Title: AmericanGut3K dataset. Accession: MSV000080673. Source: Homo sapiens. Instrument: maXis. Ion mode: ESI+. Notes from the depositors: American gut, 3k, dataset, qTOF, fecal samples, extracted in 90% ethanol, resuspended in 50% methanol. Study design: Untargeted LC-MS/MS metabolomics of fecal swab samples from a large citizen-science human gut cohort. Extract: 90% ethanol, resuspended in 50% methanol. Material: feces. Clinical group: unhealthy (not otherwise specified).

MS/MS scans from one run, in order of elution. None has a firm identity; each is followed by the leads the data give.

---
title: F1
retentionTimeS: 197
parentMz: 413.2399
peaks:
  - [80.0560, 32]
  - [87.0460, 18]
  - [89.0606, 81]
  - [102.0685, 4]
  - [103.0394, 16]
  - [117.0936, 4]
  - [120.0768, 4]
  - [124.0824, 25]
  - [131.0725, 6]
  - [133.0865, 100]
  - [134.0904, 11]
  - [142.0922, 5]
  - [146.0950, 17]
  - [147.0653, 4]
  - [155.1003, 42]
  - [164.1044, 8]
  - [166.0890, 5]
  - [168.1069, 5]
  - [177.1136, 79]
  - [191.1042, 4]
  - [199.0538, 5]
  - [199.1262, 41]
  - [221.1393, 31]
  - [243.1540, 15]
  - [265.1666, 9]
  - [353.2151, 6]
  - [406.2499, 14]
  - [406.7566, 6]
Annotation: Reads as magnesium adduct ion (MgC15H39N3O6S+).

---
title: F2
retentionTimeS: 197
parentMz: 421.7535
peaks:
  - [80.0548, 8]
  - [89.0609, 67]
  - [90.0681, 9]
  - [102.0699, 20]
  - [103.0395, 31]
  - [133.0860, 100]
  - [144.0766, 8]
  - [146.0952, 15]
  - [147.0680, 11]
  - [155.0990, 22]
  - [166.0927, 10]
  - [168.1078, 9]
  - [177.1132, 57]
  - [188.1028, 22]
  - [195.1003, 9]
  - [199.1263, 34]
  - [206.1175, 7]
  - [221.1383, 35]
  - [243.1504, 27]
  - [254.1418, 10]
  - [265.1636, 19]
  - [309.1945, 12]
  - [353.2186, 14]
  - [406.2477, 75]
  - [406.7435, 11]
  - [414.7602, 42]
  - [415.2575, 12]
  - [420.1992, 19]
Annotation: By mass alone: 103.0395 C4H7O3+.

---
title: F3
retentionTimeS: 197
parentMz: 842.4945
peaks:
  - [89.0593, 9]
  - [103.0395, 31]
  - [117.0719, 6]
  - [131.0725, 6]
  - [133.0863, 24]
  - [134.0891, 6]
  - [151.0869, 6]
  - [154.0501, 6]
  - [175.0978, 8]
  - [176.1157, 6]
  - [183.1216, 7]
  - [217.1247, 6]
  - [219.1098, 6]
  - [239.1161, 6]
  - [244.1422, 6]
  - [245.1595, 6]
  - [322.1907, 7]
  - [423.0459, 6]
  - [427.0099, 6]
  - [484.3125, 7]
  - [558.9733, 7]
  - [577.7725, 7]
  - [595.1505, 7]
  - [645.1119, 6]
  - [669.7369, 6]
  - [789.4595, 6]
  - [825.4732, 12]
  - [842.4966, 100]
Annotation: Tentative composition C36H76NO20+. This ion alone may not settle the call.

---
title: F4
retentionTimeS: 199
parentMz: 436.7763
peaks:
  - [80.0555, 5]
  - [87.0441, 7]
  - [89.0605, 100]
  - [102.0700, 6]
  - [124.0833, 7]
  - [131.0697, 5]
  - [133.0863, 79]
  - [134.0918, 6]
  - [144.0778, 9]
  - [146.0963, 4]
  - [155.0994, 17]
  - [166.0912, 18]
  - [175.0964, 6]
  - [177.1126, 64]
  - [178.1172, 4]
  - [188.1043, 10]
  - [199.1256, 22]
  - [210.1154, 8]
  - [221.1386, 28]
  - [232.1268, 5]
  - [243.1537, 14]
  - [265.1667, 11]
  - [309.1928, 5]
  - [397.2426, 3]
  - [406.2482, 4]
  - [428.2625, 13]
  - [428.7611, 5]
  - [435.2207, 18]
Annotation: By mass alone: 89.0605 C4H9O2+, 87.0441 C4H7O2+. Possible markers: 89.0605 (polyethylene glycol unit).

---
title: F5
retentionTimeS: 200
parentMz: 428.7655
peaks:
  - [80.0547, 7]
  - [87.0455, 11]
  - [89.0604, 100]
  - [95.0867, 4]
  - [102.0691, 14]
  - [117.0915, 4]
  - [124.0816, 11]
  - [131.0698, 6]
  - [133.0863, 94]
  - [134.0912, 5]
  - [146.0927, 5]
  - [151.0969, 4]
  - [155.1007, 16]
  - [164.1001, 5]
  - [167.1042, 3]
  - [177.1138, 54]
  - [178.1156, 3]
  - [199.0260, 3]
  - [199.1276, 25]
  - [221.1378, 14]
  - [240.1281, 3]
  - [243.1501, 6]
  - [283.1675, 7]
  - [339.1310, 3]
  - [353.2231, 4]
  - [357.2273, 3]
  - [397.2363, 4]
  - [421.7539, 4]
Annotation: By mass alone: 89.0604 C4H9O2+. Possible markers: 89.0604 (polyethylene glycol unit).

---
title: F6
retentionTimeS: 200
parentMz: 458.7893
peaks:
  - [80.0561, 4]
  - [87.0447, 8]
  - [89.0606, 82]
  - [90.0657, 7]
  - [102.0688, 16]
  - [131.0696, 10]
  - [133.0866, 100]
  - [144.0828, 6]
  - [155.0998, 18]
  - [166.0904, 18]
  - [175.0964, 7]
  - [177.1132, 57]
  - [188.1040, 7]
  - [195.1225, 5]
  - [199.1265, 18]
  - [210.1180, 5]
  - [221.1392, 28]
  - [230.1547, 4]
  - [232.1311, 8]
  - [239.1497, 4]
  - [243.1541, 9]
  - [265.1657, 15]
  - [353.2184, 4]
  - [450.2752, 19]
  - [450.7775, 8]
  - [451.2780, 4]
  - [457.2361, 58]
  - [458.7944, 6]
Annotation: By mass alone: 87.0447 C4H7O2+.

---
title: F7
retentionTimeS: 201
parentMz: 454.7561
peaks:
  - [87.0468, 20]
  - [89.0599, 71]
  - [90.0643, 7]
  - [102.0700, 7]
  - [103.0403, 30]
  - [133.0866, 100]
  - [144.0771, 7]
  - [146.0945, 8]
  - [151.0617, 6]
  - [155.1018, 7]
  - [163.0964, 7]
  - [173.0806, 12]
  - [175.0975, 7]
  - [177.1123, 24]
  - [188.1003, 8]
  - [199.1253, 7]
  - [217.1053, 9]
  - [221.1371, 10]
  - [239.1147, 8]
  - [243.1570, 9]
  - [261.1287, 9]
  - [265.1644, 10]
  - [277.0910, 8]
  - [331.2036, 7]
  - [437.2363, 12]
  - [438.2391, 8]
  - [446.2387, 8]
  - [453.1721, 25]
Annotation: By mass alone: 89.0599 C4H9O2+. Possible markers: 89.0599 (polyethylene glycol unit).

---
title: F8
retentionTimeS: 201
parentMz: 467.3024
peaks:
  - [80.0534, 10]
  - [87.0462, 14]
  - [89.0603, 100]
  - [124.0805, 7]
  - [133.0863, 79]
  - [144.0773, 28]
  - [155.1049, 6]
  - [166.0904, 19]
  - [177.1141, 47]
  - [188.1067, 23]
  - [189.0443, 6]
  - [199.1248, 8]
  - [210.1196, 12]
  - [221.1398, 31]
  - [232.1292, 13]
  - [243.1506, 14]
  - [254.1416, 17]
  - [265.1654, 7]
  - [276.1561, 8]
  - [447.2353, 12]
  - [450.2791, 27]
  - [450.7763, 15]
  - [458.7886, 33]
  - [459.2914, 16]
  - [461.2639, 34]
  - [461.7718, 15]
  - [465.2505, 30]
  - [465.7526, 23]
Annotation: Tentative composition C26H43O7+. This scan alone may not settle the call. Some main peaks are unassigned, so the spectrum may be mixed.
